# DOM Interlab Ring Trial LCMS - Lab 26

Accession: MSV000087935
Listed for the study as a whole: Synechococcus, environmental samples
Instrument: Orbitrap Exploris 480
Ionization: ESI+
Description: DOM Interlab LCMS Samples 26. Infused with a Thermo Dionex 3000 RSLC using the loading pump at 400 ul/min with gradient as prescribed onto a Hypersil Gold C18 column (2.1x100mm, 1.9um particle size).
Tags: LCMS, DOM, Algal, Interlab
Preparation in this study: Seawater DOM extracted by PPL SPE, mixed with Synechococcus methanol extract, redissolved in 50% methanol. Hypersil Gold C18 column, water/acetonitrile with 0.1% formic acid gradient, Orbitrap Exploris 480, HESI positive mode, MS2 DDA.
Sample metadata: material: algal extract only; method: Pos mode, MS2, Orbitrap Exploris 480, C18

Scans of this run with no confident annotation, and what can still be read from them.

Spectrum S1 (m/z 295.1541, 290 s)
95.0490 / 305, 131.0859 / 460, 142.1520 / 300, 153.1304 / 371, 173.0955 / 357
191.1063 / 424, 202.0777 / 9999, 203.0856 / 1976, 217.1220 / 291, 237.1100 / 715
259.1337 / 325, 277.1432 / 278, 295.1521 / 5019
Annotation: Formula candidates: C16H23O5+ 0.28. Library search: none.

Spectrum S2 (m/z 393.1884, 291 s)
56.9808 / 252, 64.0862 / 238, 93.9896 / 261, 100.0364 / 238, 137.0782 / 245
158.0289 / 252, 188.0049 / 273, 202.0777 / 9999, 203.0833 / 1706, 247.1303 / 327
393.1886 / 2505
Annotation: Formula candidates: C19H30NaO7+ 0.32. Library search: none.

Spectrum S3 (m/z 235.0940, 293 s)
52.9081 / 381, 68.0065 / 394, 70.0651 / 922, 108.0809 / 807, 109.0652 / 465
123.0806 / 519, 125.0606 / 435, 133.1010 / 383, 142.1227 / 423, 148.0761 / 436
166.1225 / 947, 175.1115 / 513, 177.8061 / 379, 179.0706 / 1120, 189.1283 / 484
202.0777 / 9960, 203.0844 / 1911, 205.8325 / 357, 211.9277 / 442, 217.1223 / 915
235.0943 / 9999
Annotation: Composition C11H16NaO4+; not identified further. This ion alone may not settle the call.

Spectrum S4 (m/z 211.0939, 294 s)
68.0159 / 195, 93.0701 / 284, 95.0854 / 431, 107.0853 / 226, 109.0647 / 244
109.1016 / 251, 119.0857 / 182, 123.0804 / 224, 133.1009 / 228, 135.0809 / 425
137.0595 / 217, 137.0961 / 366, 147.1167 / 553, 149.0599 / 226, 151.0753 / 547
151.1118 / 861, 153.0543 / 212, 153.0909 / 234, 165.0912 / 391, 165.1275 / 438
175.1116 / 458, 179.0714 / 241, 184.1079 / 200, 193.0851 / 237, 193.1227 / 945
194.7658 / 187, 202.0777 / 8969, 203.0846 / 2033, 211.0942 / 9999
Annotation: Composition C9H16NaO4+; not identified further. This ion alone may not settle the call. Much of the strong signal is not assigned to this ion.

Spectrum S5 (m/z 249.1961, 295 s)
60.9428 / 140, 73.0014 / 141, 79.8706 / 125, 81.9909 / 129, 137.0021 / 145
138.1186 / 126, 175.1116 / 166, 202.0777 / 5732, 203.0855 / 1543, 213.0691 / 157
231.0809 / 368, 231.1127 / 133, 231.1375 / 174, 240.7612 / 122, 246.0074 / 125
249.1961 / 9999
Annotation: Composition C15H25N2O+; not identified further. This ion alone may not settle the call.

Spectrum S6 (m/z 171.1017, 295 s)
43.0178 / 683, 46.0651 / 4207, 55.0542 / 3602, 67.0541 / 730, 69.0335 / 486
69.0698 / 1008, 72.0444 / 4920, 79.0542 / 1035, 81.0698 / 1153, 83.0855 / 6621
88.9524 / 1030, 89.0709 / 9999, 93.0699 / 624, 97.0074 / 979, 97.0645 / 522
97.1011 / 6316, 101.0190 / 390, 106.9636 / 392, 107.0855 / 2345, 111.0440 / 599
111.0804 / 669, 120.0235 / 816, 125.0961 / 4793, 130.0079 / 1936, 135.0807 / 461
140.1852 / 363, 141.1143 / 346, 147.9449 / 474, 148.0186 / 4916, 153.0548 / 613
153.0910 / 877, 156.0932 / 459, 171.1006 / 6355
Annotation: Ion C9H15O3+, likely [M+H]+ of C9H14O3; structure open.

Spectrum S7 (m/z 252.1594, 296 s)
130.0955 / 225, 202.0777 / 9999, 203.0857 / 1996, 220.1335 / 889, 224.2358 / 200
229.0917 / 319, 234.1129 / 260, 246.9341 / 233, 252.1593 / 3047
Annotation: Composition C14H22NO3+; not identified further. This ion alone may not settle the call. Much of the strong signal is not assigned to this ion.

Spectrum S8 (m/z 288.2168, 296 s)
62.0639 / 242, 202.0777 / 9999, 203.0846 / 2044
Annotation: Ion formula probably C15H30NO4+. Much of the strong signal is not assigned to this ion.

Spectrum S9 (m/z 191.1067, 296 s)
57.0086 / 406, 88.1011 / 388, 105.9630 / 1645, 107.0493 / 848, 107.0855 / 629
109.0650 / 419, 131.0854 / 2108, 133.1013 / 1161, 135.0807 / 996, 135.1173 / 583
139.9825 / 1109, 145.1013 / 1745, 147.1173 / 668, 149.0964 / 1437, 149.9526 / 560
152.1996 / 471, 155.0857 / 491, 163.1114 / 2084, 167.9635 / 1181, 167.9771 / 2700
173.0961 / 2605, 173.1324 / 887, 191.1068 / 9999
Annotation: Composition C12H15O2+; not identified further.
Peak assignments: 191.1068 C12H15O2+ (precursor); 173.0961 C12H13O+ loss of H2O; 163.1114 C11H15O+ loss of CO; 155.0857 C12H11+ loss of 2 H2O; 149.0964 C10H13O+ loss of C2H2O; 147.1173 C11H15+ loss of CO2; 145.1013 C11H13+ loss of CH2O2; 135.1173 C10H15+ loss of C2O2; 135.0807 C9H11O+ loss of C3H4O; 133.1013 C10H13+ loss of C2H2O2; 131.0854 C10H11+ loss of C2H4O2; 109.0650 C7H9O+ loss of C5H6O; 107.0855 C8H11+ loss of C4H4O2; 107.0493 C7H7O+ loss of C5H8O

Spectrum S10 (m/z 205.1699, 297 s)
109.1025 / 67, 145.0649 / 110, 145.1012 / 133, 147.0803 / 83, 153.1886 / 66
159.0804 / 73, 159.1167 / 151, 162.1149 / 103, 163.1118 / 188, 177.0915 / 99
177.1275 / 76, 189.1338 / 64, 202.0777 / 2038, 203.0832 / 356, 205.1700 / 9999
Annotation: By mass alone: 159.1167 C12H15+, 145.1012 C11H13+. Formula: undetermined. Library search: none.

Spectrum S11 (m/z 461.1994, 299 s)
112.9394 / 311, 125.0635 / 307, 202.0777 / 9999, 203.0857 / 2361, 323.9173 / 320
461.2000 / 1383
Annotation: Formula candidates: C19H34NaO11+ 0.20. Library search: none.

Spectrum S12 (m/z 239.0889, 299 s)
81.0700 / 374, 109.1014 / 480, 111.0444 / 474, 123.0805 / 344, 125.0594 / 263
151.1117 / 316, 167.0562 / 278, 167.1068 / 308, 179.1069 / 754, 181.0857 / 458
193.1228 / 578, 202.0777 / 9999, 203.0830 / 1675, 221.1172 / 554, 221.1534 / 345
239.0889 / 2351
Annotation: Composition C10H16NaO5+; not identified further. This ion alone may not settle the call. Much of the strong signal is not assigned to this ion.

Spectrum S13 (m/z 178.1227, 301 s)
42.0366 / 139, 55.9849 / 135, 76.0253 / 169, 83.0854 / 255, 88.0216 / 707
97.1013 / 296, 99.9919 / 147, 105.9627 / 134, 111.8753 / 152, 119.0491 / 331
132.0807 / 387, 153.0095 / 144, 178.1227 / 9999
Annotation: Ion formula probably C11H16NO+.

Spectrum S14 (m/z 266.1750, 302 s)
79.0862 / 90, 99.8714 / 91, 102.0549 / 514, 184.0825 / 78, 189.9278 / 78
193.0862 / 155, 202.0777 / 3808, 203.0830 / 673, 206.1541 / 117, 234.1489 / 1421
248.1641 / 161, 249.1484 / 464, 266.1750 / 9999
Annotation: Ion formula probably C15H24NO3+.

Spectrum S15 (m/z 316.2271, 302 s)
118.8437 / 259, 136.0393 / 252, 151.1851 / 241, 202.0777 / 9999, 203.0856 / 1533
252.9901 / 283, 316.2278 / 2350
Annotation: Ion formula probably C20H30NO2+. Much of the strong signal is not assigned to this ion.

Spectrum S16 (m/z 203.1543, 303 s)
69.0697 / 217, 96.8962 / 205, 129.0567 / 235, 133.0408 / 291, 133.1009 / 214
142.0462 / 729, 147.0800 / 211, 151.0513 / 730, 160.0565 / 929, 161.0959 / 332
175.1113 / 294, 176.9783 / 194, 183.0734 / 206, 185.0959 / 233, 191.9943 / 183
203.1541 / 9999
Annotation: By mass alone: 133.1009 C10H13+, 69.0697 C5H9+. Formula: undetermined. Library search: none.
